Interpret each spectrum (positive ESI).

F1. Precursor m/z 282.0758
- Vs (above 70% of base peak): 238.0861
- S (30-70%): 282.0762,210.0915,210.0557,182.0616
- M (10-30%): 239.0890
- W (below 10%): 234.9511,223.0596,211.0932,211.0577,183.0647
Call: C16H12NO4+; most likely C16H11NO4 as [M+H]+. No structure assigned. tR 16 s.
Assigned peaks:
282.0762 C16H12NO4+ (precursor)
238.0861 C15H12NO2+
210.0915 C14H12NO+
210.0557 C13H8NO2+

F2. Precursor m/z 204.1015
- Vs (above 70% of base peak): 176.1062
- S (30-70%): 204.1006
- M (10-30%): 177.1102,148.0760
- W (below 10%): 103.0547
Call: C12H14NO2+; most likely C12H13NO2 as [M+H]+. No structure assigned. Likely class: Indoles and derivatives. tR 39 s.
Assigned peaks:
204.1006 C12H14NO2+ (precursor)
176.1062 C11H14NO+
148.0760 C9H10NO+
103.0547 C8H7+
Ranked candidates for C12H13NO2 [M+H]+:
1-ethyl-5-hydroxy-2-methylindole-3-carbaldehyde, CCn1c(C)c(C=O)c2cc(O)ccc21 (0.37)
something else (0.63)

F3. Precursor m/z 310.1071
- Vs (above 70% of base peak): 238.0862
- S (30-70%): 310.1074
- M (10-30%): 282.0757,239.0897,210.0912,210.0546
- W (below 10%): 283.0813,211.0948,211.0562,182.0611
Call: Tentative composition C18H16NO4+. tR 187 s.
Assigned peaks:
310.1074 C18H16NO4+ (precursor)
282.0757 C16H12NO4+
238.0862 C15H12NO2+
210.0912 C14H12NO+
210.0546 C13H8NO2+
182.0611 C12H8NO+

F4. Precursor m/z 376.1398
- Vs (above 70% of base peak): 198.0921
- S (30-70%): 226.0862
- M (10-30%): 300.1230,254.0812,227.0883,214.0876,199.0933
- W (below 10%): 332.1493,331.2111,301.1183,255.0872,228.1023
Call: C19H22NO7+; most likely C19H21NO7 as [M+H]+. No structure assigned. tR 208 s.
Assigned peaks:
300.1230 C17H18NO4+
254.0812 C15H12NO3+
228.1023 C14H14NO2+
226.0862 C14H12NO2+
214.0876 C13H12NO2+
198.0921 C13H12NO+

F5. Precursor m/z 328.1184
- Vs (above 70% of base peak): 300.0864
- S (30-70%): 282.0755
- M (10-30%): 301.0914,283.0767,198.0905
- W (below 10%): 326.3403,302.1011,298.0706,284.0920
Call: C18H18NO5+; most likely C18H17NO5 as [M+H]+. No structure assigned. This scan alone may not settle the call. tR 306 s.
Assigned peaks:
302.1011 C16H16NO5+
300.0864 C16H14NO5+
298.0706 C16H12NO5+
284.0920 C16H14NO4+
282.0755 C16H12NO4+
198.0905 C13H12NO+

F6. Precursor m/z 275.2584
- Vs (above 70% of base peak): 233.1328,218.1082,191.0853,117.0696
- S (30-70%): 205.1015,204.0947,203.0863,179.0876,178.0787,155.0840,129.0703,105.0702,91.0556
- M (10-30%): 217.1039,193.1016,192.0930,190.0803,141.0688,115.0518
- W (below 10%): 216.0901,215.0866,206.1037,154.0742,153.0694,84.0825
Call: Formula: undetermined. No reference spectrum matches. tR 311 s.

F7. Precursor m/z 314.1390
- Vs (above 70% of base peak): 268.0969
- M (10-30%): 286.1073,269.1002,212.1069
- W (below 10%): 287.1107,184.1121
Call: [M+H]+ of C18H19NO4, probably Coumarin 314, CCOC(=O)c1cc2cc3c4c(c2oc1=O)CCCN4CCC3. Likely class: Coumarins and derivatives. tR 365 s.
Assigned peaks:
286.1073 C16H16NO4+
268.0969 C16H14NO3+
212.1069 C14H14NO+
184.1121 C13H14N+
Ranked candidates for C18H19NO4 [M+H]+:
Coumarin 314, CCOC(=O)c1cc2cc3c4c(c2oc1=O)CCCN4CCC3 (0.90)
something else (0.10)

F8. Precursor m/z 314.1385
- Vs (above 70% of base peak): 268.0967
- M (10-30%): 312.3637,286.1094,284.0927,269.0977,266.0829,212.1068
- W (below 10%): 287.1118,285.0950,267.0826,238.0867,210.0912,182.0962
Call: [M+H]+ of C18H19NO4, probably Coumarin 314, CCOC(=O)c1cc2cc3c4c(c2oc1=O)CCCN4CCC3. Likely class: Coumarins and derivatives. tR 372 s.
Assigned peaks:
284.0927 C16H14NO4+
268.0967 C16H14NO3+
266.0829 C16H12NO3+
212.1068 C14H14NO+
210.0912 C14H12NO+
182.0962 C13H12N+
Ranked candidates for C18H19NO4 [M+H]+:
Coumarin 314, CCOC(=O)c1cc2cc3c4c(c2oc1=O)CCCN4CCC3 (0.82)
something else (0.18)

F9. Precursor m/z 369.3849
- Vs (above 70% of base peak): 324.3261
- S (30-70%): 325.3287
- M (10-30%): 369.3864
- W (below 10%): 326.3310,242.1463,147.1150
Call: [M+H]+ of C23H48N2O; probably Stearamidopropyl dimethylamine, CCCCCCCCCCCCCCCCCC(=O)NCCCN(C)C or a near isomer. Likely class: Fatty Acyls. tR 462 s.
Assigned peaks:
369.3864 C23H49N2O+ (precursor)
324.3261 C21H42NO+
Ranked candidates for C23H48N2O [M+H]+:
Stearamidopropyl dimethylamine, CCCCCCCCCCCCCCCCCC(=O)NCCCN(C)C (0.80)
something else (0.20)

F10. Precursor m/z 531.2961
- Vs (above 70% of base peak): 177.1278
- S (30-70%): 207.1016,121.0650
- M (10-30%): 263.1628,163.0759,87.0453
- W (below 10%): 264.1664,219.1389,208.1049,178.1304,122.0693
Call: [M+H]+ of C30H42O8, probably Cc1cc(CCC(=O)OCCOCCOCCOC(=O)CCc2cc(C)c(O)c(C(C)(C)C)c2)ccc1O. Likely class: Benzene and substituted derivatives. tR 466 s.
Assigned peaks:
263.1628 C16H23O3+
219.1389 C14H19O2+
207.1016 C12H15O3+
177.1278 C12H17O+
163.0759 C10H11O2+
121.0650 C8H9O+
Ranked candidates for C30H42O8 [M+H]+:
Cc1cc(CCC(=O)OCCOCCOCCOC(=O)CCc2cc(C)c(O)c(C(C)(C)C)c2)ccc1O (0.71)
something else (0.29)

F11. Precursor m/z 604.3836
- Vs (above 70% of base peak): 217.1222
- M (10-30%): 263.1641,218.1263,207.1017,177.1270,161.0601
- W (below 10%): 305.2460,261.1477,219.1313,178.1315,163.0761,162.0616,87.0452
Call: [M+NH4]+ of C34H50O8; probably Cc1cc(CCC(=O)OCCOCCOCCOC(=O)CCc2cc(C)c(O)c(C(C)(C)C)c2)cc(C(C)(C)C)c1O or a near isomer. Likely class: Benzene and substituted derivatives. tR 469 s.
Assigned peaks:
305.2460 C20H33O2+
263.1641 C16H23O3+
261.1477 C16H21O3+
217.1222 C14H17O2+
207.1017 C12H15O3+
177.1270 C12H17O+
163.0761 C10H11O2+
161.0601 C10H9O2+
Ranked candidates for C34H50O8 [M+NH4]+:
Cc1cc(CCC(=O)OCCOCCOCCOC(=O)CCc2cc(C)c(O)c(C(C)(C)C)c2)cc(C(C)(C)C)c1O (0.45)
Cc1cc(O)c(C(C)(C)C)cc1CCC(=O)OCCOCCOCCOC(=O)CCc1cc(C(C)(C)C)c(O)cc1C (0.04)
Cc1cc(CC(OCCCCCCOC(Cc2cc(C)cc(C(C)(C)C)c2O)C(=O)O)C(=O)O)c(O)c(C(C)(C)C)c1 (0.04)
something else (0.47)

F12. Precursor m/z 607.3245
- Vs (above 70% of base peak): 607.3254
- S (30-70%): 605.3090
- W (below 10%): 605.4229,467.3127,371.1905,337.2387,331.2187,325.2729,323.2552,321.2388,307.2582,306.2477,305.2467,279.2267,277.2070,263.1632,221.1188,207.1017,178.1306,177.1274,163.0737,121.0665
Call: Tentative composition C34H48NaO8+. tR 470 s.

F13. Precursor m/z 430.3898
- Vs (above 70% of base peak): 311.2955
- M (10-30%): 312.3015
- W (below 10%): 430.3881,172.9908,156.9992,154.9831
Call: Tentative composition C25H52NO4+. tR 473 s.
Assigned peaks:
430.3881 C25H52NO4+ (precursor)
311.2955 C20H39O2+

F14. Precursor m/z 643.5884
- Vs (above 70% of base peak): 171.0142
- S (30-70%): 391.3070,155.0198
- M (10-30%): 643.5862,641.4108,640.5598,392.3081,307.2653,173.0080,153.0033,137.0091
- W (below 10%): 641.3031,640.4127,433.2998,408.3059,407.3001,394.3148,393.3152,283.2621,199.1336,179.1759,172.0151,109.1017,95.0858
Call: By mass alone: 109.1017 C8H13+, 95.0858 C7H11+. Formula: undetermined. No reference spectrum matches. tR 502 s.

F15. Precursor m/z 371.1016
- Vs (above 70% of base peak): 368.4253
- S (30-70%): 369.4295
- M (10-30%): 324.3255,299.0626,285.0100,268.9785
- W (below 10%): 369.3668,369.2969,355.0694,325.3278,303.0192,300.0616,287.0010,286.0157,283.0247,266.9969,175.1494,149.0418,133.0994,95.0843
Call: Reads as siloxane background ion. tR 534 s.

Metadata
Instrument: maXis
Preparation in this study: Standard ethanol extraction; C18 reversed-phase UHPLC, Bruker maXis Impact QTOF, positive polarity LC-MS/MS.
Run type: standard
Material: standard mix
Method: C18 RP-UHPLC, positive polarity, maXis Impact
Dataset: GFOP - Food - Plate18 fermentedLQ
Keywords: Global FoodOmics, GFOP, food, fermented, liquid, beverage
